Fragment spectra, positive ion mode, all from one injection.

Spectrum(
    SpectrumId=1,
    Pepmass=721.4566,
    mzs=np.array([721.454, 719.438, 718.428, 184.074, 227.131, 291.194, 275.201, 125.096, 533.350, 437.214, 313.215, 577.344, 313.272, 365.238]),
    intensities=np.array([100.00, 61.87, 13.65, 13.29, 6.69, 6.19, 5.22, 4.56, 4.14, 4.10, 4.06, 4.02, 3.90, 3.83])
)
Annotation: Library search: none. No formula scored well. tR 8.2 min.

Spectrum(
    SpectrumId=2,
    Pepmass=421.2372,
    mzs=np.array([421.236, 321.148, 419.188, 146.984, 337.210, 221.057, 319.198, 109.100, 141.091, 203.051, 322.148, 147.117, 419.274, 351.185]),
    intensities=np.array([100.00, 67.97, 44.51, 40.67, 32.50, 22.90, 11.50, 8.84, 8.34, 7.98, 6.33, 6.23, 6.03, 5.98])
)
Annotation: Tentatively Tri(butoxyethyl)phosphate, CCCCOCCOP(=O)(OCCOCCCC)OCCOCCCC or a related isomer (C18H39O7P, [M+Na]+). Class: Organic phosphoric acids and derivatives. tR 7.4 min.
Chance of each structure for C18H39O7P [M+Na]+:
  Tri(butoxyethyl)phosphate, CCCCOCCOP(=O)(OCCOCCCC)OCCOCCCC, p=43%
  tris[2-(2-methylpropoxy)ethyl] phosphate, CC(C)COCCOP(=O)(OCCOCC(C)C)OCCOCC(C)C, p=16%
  tris[2-[(2-methylpropan-2-yl)oxy]ethyl] phosphate, CC(C)(C)OCCOP(=O)(OCCOC(C)(C)C)OCCOC(C)(C)C, p=6%
  tris[1-(2-methylpropoxy)ethyl] phosphate, CC(C)COC(C)OP(=O)(OC(C)OCC(C)C)OC(C)OCC(C)C, p=4%
  something else, p=31%
Peak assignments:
  m/z 141.091 C8H13O2+
  m/z 147.117 C11H15+
  m/z 321.148 C12H27NaO6P+
  m/z 421.236 C18H39NaO7P+ precursor

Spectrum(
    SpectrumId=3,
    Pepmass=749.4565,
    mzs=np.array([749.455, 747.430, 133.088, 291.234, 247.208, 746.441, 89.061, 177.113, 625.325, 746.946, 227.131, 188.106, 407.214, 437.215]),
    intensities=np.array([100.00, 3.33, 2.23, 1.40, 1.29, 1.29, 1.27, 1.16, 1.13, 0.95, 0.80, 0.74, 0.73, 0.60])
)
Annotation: Ion formula probably C41H65O12+. This scan alone may not settle the call. tR 7.4 min.
Peak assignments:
  m/z 227.131 C12H19O4+
  m/z 247.208 C17H27O+
  m/z 291.234 C19H31O2+
  m/z 437.215 C23H33O8+
  m/z 625.325 C32H49O12+
  m/z 749.455 C41H65O12+ precursor

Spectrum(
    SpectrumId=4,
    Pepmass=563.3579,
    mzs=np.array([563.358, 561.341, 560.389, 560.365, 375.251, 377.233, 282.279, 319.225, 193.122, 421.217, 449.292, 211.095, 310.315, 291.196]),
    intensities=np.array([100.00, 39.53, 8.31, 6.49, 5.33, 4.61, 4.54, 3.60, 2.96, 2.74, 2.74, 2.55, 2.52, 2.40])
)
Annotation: Ion formula probably C30H52NaO8+. This scan alone may not settle the call. tR 8.1 min.

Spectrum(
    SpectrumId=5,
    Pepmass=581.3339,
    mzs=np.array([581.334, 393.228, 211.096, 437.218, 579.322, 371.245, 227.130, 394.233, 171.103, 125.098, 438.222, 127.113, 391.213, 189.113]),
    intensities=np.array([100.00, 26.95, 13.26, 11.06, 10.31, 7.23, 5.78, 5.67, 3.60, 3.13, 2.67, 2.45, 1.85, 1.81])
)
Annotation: Ion formula probably C29H50NaO10+. tR 7.6 min.
Peak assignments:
  m/z 125.098 C8H13O+
  m/z 127.113 C8H15O+
  m/z 171.103 C9H15O3+
  m/z 189.113 C9H17O4+
  m/z 227.130 C12H19O4+
  m/z 391.213 C20H32NaO6+
  m/z 437.218 C21H34NaO8+
  m/z 581.334 C29H50NaO10+ precursor

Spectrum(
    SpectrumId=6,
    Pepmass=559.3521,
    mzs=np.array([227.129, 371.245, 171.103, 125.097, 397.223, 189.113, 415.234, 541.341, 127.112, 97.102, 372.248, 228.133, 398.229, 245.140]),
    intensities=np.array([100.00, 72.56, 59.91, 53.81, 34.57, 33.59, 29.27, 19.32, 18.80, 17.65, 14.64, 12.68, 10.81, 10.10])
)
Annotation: Ion formula probably C29H51O10+. tR 7.6 min.
Peak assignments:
  m/z 97.102 C7H13+
  m/z 125.097 C8H13O+
  m/z 127.112 C8H15O+
  m/z 171.103 C9H15O3+
  m/z 189.113 C9H17O4+
  m/z 227.129 C12H19O4+
  m/z 245.140 C12H21O5+
  m/z 371.245 C20H35O6+
  m/z 397.223 C21H33O7+
  m/z 415.234 C21H35O8+
  m/z 541.341 C29H49O9+

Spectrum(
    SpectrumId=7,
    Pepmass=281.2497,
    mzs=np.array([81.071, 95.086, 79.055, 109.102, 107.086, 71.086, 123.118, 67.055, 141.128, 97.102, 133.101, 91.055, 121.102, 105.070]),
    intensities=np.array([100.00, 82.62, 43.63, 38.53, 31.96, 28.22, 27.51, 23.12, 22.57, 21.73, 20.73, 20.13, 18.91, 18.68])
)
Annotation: Tentatively the lipid FA 18:1;O (C18H34O3, [M+H-H2O]+). tR 7.9 min.
Peak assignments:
  m/z 67.055 C5H7+
  m/z 71.086 C5H11+
  m/z 79.055 C6H7+
  m/z 81.071 C6H9+
  m/z 91.055 C7H7+
  m/z 95.086 C7H11+
  m/z 97.102 C7H13+
  m/z 105.070 C8H9+
  m/z 107.086 C8H11+
  m/z 109.102 C8H13+
  m/z 121.102 C9H13+
  m/z 123.118 C9H15+
  m/z 133.101 C10H13+
  m/z 141.128 C9H17O+

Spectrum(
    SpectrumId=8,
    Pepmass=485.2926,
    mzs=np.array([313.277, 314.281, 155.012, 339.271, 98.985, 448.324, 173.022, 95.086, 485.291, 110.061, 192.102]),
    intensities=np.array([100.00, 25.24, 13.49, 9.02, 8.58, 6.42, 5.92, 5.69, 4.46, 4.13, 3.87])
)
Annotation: Probably LPG 16:0, C22H45O9P, as [M+H]+. This scan alone may not settle the call. tR 7.2 min.
Peak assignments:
  m/z 95.086 C7H11+
  m/z 98.985 H4O4P+
  m/z 313.277 C19H37O3+
  m/z 339.271 C17H40O4P+
  m/z 485.291 C22H46O9P+ precursor

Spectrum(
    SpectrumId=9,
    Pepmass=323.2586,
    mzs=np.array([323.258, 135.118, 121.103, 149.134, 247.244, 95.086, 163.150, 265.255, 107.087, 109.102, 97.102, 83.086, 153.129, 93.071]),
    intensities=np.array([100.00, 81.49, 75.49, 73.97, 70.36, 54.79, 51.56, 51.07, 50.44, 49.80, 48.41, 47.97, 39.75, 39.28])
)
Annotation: Ion formula probably C18H36NaO3+. This scan alone may not settle the call. tR 7.7 min.
Chance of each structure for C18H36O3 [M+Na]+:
  18-hydroxyoctadecanoic acid, O=C(O)CCCCCCCCCCCCCCCCCO, p=15%
  10(S)-Hydroxyoctadecanoic acid, CCCCCCCCC(O)CCCCCCCCC(=O)O, p=7%
  9-hydroxy-octadecanoate, CCCCCCCCCC(O)CCCCCCCC(=O)O, p=3%
  something else, p=75%
Peak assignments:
  m/z 83.086 C6H11+
  m/z 93.071 C7H9+
  m/z 95.086 C7H11+
  m/z 97.102 C7H13+
  m/z 107.087 C8H11+
  m/z 109.102 C8H13+
  m/z 121.103 C9H13+
  m/z 135.118 C10H15+
  m/z 149.134 C11H17+
  m/z 153.129 C10H17O+
  m/z 163.150 C12H19+
  m/z 247.244 C18H31+
  m/z 265.255 C18H33O+
  m/z 323.258 C18H36NaO3+ precursor

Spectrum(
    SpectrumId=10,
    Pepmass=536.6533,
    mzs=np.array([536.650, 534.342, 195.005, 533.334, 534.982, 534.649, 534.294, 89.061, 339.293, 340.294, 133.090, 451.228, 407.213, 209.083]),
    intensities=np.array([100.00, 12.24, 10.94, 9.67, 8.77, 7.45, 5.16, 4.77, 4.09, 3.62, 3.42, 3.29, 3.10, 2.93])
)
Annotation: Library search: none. No formula scored well. By mass alone: 89.061 C4H9O2+. Commonly read as 89.061 (polyethylene glycol unit), though other structures fit. tR 7.4 min.

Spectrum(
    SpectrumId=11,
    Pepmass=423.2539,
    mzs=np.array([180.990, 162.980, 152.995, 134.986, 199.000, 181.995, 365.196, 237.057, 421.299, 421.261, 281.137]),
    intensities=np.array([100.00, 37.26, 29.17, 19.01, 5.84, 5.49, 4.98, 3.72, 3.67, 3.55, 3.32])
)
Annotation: Tentatively dibutyl 2-dibutoxyphosphorylbutanedioate, CCCCOC(=O)CC(C(=O)OCCCC)P(=O)(OCCCC)OCCCC (C20H39O7P, [M+H]+). This scan alone may not settle the call. tR 8.1 min.
Chance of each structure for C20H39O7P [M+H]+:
  dibutyl 2-dibutoxyphosphorylbutanedioate, CCCCOC(=O)CC(C(=O)OCCCC)P(=O)(OCCCC)OCCCC, p=57%
  something else, p=43%
Peak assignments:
  m/z 134.986 C3H4O4P+
  m/z 152.995 C3H6O5P+
  m/z 162.980 C4H4O5P+
  m/z 180.990 C4H6O6P+
  m/z 199.000 C4H8O7P+

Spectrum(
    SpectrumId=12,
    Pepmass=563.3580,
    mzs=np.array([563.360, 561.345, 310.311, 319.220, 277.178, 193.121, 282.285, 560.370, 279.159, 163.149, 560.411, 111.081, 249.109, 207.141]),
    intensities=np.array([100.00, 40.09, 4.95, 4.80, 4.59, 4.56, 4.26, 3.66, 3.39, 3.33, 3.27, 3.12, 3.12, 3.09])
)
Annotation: Ion formula probably C30H52NaO8+. This scan alone may not settle the call. tR 8.1 min.

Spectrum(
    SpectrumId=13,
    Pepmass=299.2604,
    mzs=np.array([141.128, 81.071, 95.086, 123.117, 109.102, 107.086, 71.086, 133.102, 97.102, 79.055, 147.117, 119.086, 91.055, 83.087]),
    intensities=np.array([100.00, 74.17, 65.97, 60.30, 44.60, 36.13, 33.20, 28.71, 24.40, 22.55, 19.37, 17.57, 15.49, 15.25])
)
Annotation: Tentatively 10-Oxooctadecanoic acid, CCCCCCCCC(=O)CCCCCCCCC(=O)O (C18H34O3, [M+H]+). Class: Fatty Acyls. tR 7.9 min.
Chance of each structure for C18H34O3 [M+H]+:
  10-Oxooctadecanoic acid, CCCCCCCCC(=O)CCCCCCCCC(=O)O, p=65%
  something else, p=35%
Peak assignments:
  m/z 71.086 C5H11+
  m/z 79.055 C6H7+
  m/z 81.071 C6H9+
  m/z 83.087 C6H11+
  m/z 91.055 C7H7+
  m/z 95.086 C7H11+
  m/z 97.102 C7H13+
  m/z 107.086 C8H11+
  m/z 109.102 C8H13+
  m/z 119.086 C9H11+
  m/z 123.117 C9H15+
  m/z 133.102 C10H13+
  m/z 141.128 C9H17O+
  m/z 147.117 C11H15+

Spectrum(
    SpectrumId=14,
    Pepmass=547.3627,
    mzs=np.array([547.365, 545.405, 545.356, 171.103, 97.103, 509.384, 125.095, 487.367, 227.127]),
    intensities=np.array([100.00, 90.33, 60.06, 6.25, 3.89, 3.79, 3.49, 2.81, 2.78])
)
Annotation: Ion formula probably C30H52NaO7+. This scan alone may not settle the call. tR 8.1 min.

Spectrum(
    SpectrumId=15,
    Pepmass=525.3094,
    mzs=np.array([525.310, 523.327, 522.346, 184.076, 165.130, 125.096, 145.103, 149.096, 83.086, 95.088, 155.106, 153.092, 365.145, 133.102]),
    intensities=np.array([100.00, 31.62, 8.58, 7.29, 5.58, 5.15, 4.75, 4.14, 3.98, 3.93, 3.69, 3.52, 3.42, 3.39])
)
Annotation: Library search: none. No formula scored well. By mass alone: 165.130 C11H17O+, 95.088 C7H11+, 83.086 C6H11+. tR 7.3 min.

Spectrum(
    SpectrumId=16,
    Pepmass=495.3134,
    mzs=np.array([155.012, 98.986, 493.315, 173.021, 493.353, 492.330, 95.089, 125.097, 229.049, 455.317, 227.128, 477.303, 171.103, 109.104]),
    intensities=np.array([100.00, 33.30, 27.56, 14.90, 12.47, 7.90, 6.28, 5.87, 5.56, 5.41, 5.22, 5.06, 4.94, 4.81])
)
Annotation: Ion formula probably C24H48O8P+. This scan alone may not settle the call. tR 7.6 min.
Peak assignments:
  m/z 98.986 H4O4P+
  m/z 125.097 C8H13O+
  m/z 171.103 C9H15O3+
  m/z 173.021 C3H10O6P+
  m/z 227.128 C12H19O4+
  m/z 477.303 C24H46O7P+

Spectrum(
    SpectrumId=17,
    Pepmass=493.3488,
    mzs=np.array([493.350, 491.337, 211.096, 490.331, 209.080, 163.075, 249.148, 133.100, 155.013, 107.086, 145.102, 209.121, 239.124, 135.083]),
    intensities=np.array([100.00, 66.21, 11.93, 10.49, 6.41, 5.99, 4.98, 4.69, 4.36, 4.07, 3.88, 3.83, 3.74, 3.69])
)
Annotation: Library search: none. Formula candidates: C24H49N2O8+ (94% of fragment height). tR 8.4 min.

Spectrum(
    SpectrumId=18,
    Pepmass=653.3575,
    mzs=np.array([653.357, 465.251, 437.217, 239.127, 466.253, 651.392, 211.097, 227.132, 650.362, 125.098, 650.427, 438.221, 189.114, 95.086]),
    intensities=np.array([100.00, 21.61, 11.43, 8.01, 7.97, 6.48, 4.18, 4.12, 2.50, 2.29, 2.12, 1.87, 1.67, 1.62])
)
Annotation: Ion formula probably C32H54NaO12+. tR 7.3 min.
Peak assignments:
  m/z 95.086 C7H11+
  m/z 189.114 C9H17O4+
  m/z 653.357 C32H54NaO12+ precursor

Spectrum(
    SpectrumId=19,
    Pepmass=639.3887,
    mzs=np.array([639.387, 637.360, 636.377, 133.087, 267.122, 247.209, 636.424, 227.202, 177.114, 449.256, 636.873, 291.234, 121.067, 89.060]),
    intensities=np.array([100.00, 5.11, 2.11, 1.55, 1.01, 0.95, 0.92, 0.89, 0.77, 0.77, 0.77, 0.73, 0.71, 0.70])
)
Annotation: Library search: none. No formula scored well. By mass alone: 89.060 C4H9O2+. tR 7.5 min.

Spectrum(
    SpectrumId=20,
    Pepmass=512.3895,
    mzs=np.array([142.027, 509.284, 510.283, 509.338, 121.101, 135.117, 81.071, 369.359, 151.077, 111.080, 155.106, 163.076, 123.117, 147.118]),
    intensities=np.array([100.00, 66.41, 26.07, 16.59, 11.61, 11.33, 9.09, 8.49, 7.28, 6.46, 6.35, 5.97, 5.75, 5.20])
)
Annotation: C29H55NO4P+; most likely C29H54NO4P as [M+H]+. No structure assigned. Class: Steroids and steroid derivatives. This scan alone may not settle the call. tR 8.4 min.
Chance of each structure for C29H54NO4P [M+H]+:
  CC(C)CCCC(C)C1CCC2C3CCC4CC(OP(=O)(O)OCCN)CCC4(C)C3CCC12C (in silico), p=12%
  something else, p=88%
Peak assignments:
  m/z 81.071 C6H9+
  m/z 111.080 C7H11O+
  m/z 121.101 C9H13+
  m/z 123.117 C9H15+
  m/z 135.117 C10H15+
  m/z 142.027 C2H9NO4P+
  m/z 147.118 C11H15+

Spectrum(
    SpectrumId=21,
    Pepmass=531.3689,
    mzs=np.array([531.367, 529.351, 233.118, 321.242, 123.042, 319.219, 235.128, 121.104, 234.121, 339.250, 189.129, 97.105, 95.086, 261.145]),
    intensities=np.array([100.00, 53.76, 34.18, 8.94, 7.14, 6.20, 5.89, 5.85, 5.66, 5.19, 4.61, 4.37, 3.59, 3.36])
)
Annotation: Composition C30H52NaO6+; not identified further. This scan alone may not settle the call. tR 8.4 min.

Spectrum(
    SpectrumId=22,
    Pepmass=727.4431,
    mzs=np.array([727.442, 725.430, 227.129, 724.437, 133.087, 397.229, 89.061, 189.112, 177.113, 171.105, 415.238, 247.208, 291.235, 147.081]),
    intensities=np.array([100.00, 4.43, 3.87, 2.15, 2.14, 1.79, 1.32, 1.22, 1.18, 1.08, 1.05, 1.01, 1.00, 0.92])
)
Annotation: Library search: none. No formula scored well. By mass alone: 89.061 C4H9O2+. Commonly read as 89.061 (polyethylene glycol unit), though other structures fit. tR 7.4 min.

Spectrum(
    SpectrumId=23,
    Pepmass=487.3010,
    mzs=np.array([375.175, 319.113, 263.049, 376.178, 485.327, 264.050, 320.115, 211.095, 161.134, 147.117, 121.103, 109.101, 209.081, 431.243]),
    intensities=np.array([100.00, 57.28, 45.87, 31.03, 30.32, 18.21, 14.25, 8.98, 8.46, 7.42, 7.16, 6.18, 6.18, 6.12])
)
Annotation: Tentatively CC(C)(C)c1cc2c(c(C(C)(C)C)c1)OP(=O)(O)Oc1c(cc(C(C)(C)C)cc1C(C)(C)C)C2 (C29H43O4P, [M+H]+). tR 8.4 min.
Chance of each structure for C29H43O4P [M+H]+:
  CC(C)(C)c1cc2c(c(C(C)(C)C)c1)OP(=O)(O)Oc1c(cc(C(C)(C)C)cc1C(C)(C)C)C2, p=55%
  something else, p=45%
Peak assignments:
  m/z 109.101 C8H13+
  m/z 121.103 C9H13+
  m/z 147.117 C11H15+
  m/z 161.134 C12H17+
  m/z 319.113 C17H20O4P+
  m/z 375.175 C21H28O4P+

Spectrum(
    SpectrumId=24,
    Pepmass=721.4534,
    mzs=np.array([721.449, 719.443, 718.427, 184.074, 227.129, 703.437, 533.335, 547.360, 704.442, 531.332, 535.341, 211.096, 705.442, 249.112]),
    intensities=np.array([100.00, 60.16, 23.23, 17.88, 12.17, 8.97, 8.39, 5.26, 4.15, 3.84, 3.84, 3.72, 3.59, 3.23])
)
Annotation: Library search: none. No formula scored well. tR 8.3 min.

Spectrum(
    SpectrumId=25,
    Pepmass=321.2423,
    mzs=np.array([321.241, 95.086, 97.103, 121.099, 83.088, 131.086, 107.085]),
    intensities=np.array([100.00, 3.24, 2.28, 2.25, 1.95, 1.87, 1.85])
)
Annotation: Tentatively 10-Oxooctadecanoic acid, CCCCCCCCC(=O)CCCCCCCCC(=O)O (C18H34O3, [M+Na]+). Class: Fatty Acyls. This ion alone may not settle the call. tR 7.9 min.
Peak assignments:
  m/z 95.086 C7H11+
  m/z 97.103 C7H13+
  m/z 131.086 C10H11+
  m/z 321.241 C18H34NaO3+ precursor

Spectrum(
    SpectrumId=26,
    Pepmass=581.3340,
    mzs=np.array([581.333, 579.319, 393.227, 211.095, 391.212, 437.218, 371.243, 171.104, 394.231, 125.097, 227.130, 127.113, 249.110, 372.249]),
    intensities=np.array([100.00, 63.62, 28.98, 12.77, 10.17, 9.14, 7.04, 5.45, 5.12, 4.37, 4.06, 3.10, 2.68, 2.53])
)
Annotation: Composition C29H50NaO10+; not identified further. Class: Glycerolipids. tR 7.5 min.
Peak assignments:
  m/z 125.097 C8H13O+
  m/z 127.113 C8H15O+
  m/z 171.104 C9H15O3+
  m/z 227.130 C12H19O4+
  m/z 249.110 C12H18NaO4+
  m/z 391.212 C20H32NaO6+
  m/z 437.218 C21H34NaO8+
  m/z 581.333 C29H50NaO10+ precursor

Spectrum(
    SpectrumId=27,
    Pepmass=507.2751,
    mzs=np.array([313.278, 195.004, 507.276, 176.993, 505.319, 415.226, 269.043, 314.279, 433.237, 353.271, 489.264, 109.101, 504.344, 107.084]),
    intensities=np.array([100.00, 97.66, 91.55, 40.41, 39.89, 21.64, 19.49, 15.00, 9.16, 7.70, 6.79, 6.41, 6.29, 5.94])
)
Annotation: Probably LPG 16:0, C22H45O9P, as [M+Na]+. tR 7.2 min.
Peak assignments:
  m/z 109.101 C8H13+
  m/z 313.278 C19H37O3+
  m/z 489.264 C22H43NaO8P+
  m/z 507.276 C22H45NaO9P+ precursor

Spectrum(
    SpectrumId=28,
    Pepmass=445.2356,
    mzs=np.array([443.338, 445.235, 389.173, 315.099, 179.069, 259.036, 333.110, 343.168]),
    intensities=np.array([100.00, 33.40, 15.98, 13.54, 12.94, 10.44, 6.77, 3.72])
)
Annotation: Ion formula probably C20H39NaO7P+. tR 8.0 min.

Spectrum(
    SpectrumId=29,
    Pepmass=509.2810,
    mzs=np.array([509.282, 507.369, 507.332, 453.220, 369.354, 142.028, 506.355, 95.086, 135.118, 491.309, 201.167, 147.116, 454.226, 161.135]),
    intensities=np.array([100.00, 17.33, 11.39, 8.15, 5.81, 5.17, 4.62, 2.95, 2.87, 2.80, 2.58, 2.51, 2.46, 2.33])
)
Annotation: Ion formula probably C29H43NaO4P+. This ion alone may not settle the call. tR 8.3 min.

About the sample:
Sample origin: Homo sapiens
MS platform: maXis
Preparation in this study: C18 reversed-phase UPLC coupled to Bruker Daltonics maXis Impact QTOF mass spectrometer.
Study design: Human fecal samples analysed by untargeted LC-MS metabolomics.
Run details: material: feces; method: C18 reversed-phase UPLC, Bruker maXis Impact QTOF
Data set: ONR - Human- QTOF
